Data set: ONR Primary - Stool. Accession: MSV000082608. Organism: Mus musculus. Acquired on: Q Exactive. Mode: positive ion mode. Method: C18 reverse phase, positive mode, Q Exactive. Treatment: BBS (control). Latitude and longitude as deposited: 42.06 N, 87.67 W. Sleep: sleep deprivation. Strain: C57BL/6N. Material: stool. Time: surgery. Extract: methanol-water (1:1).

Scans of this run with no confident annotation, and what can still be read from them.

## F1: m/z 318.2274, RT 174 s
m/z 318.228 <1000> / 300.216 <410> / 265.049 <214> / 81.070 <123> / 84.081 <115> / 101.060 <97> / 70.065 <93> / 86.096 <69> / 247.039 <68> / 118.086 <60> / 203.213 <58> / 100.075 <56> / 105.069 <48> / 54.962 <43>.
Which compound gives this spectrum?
Likely formula C16H31NO5 ([M+H]+, ion C16H32NO5+). This scan alone may not settle the call. (p = 0.89).
Peak assignments: 70.065 C4H8N+; 81.070 C6H9+; 84.081 C5H10N+; 86.096 C5H12N+; 100.075 C5H10NO+; 101.060 C5H9O2+; 105.069 C8H9+; 118.086 C5H12NO2+; 300.216 C16H30NO4+ (H2O lost); 318.228 C16H32NO5+ precursor

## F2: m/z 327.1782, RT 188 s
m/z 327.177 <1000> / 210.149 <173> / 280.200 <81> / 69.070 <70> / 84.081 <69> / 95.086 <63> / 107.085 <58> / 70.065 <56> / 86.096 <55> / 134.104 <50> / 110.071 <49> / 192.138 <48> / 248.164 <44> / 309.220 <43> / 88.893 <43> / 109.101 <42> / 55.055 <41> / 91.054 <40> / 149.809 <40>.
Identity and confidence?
Small ions: 110.071 C5H8N3+, 109.101 C8H13+, 107.085 C8H11+, 95.086 C7H11+, 91.054 C7H7+, 86.096 C5H12N+, 84.081 C5H10N+, 70.065 C4H8N+, 69.070 C5H9+, 55.055 C4H7+.

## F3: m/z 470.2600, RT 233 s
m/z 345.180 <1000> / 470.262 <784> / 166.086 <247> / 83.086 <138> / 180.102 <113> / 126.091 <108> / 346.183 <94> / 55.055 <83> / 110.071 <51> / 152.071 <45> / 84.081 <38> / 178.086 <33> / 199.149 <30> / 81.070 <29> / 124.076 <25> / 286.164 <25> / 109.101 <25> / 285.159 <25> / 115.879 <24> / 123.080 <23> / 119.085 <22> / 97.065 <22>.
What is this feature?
Small ions: 126.091 C7H12NO+, 83.086 C6H11+, 55.055 C4H7+.

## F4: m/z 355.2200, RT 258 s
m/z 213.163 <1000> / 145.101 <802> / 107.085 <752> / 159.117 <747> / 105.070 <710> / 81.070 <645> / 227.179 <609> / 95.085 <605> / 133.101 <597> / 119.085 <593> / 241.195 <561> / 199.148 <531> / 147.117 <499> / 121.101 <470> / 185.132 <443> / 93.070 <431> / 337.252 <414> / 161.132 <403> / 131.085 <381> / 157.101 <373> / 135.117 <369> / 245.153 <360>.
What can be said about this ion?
Small ions: 161.132 C12H17+, 159.117 C12H15+, 157.101 C12H13+, 147.117 C11H15+, 145.101 C11H13+, 135.117 C10H15+, 133.101 C10H13+, 131.085 C10H11+, 121.101 C9H13+, 119.085 C9H11+, 107.085 C8H11+, 105.070 C8H9+, 95.085 C7H11+, 93.070 C7H9+, 81.070 C6H9+.

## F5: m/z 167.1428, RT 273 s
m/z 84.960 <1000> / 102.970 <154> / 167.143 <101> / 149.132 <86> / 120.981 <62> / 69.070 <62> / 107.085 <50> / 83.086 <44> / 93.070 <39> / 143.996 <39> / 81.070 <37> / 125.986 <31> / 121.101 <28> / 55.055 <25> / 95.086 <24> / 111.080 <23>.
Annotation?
The ion is C11H19O+. Some main peaks are unassigned, so the spectrum may be mixed.

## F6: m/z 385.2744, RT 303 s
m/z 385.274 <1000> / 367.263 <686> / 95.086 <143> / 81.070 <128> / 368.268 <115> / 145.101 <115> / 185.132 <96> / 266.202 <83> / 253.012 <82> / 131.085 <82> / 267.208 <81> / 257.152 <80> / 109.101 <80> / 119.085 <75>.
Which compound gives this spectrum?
Best ion formula, uncertain: C25H37O3+. (p = 0.54).
Peak assignments: 81.070 C6H9+; 95.086 C7H11+; 109.101 C8H13+; 119.085 C9H11+; 131.085 C10H11+; 145.101 C11H13+; 185.132 C14H17+; 266.202 C20H26+•; 367.263 C25H35O2+ (H2O lost); 385.274 C25H37O3+ precursor

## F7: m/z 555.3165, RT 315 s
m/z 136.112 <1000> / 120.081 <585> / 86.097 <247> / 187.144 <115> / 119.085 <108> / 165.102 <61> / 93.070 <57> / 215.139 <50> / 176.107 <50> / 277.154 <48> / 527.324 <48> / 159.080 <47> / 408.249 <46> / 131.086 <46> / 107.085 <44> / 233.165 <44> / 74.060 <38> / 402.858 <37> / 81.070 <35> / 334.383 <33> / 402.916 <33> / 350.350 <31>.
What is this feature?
Best ion formula, uncertain: C30H43N4O6+. (p = 0.59).
Peak assignments: 86.097 C5H12N+; 93.070 C7H9+; 107.085 C8H11+; 119.085 C9H11+; 120.081 C8H10N+; 131.086 C10H11+; 136.112 C9H14N+; 159.080 C11H11O+; 165.102 C9H13N2O+; 176.107 C11H14NO+; 187.144 C9H19N2O2+; 215.139 C10H19N2O3+; 233.165 C14H21N2O+; 277.154 C15H21N2O3+; 408.249 C21H34N3O5+; 527.324 C29H43N4O5+ (CO lost)

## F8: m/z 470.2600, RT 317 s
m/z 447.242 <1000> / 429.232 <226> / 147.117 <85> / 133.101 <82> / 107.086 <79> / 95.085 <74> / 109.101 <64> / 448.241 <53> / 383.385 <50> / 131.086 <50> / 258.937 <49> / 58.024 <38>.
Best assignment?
Small ions: 147.117 C11H15+, 133.101 C10H13+, 109.101 C8H13+, 107.086 C8H11+, 95.085 C7H11+.

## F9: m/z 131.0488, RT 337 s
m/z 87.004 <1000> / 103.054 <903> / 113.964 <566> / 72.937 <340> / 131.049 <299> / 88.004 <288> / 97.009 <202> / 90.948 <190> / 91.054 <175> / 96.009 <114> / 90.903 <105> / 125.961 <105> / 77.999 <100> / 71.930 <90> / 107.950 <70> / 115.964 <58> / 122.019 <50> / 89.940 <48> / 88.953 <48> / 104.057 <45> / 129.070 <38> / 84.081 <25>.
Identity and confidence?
The ion is C9H7O+. Some main peaks are unassigned, so the spectrum may be mixed.

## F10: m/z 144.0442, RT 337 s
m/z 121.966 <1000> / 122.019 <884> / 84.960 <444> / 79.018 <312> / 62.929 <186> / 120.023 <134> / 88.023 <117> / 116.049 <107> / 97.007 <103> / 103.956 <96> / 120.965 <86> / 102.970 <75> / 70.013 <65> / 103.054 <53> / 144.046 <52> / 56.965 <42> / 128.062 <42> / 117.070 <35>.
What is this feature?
Best ion formula, uncertain: C9H6NO+. Possibly formed in the source. Some main peaks are unassigned, so the spectrum may be mixed.

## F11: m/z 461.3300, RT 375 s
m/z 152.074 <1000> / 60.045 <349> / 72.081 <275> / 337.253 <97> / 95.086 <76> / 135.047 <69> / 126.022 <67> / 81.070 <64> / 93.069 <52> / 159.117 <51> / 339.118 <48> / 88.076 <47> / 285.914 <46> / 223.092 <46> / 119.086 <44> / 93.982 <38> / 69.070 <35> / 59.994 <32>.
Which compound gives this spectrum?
Small ions: 159.117 C12H15+, 95.086 C7H11+, 93.069 C7H9+, 81.070 C6H9+, 72.081 C4H10N+, 60.045 C2H6NO+.

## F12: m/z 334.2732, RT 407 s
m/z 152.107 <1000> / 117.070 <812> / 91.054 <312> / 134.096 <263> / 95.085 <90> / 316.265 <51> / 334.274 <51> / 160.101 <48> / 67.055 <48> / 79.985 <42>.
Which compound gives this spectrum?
[M+H]+ of C21H35NO2; a weak lead is N-(1-hydroxy-3-phenylpropan-2-yl)dodecanamide, CCCCCCCCCCCC(=O)NC(CO)Cc1ccccc1 or something close to it. Class: Benzene and substituted derivatives. (p = 0.67).
Ranked candidates for C21H35NO2 [M+H]+: N-(1-hydroxy-3-phenylpropan-2-yl)dodecanamide, CCCCCCCCCCCC(=O)NC(CO)Cc1ccccc1 (0.67); not listed (0.33)
Peak assignments: 67.055 C5H7+; 91.054 C7H7+; 95.085 C7H11+; 117.070 C9H9+; 134.096 C9H12N+; 152.107 C9H14NO+; 316.265 C21H34NO+ (H2O lost); 334.274 C21H36NO2+ precursor

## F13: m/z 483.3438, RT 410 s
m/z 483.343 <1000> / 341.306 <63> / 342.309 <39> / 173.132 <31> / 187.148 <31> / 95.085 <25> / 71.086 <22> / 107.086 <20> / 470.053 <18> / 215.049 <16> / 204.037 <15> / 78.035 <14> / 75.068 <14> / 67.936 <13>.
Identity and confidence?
Small ions: 173.132 C13H17+, 95.085 C7H11+, 71.086 C5H11+.

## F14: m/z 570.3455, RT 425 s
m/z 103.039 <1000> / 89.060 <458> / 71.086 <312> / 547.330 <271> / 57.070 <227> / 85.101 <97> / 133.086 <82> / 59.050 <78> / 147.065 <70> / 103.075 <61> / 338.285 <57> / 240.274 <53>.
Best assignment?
Formula candidates: C30H52NO7S+ 0.79; C26H52NO12+ 0.15. If right, neutral C30H51NO7S, [M+H]+. If C30H52NO7S+: main product ions: 338.285 C24H36N+, 147.065 C6H11O4+, 103.075 C5H11O2+, 103.039 C4H7O3+, 85.101 C6H13+, 71.086 C5H11+, 59.050 C3H7O+, 57.070 C4H9+.

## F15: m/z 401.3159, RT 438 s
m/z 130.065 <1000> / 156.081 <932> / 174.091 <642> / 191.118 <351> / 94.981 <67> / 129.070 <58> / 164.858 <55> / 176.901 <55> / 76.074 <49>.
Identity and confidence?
Likely formula C25H40N2O2 ([M+H]+, ion C25H41N2O2+). (p = 0.72).
Ranked candidates for C25H40N2O2 [M+H]+: CCCCCCCCCCCCCC(=O)NCCc1c[nH]c2ccc(OC)cc12 (in silico) (0.19); not listed (0.81)
Peak assignments: 129.070 C10H9+; 130.065 C9H8N+; 156.081 C11H10N+; 174.091 C11H12NO+; 191.118 C11H15N2O+
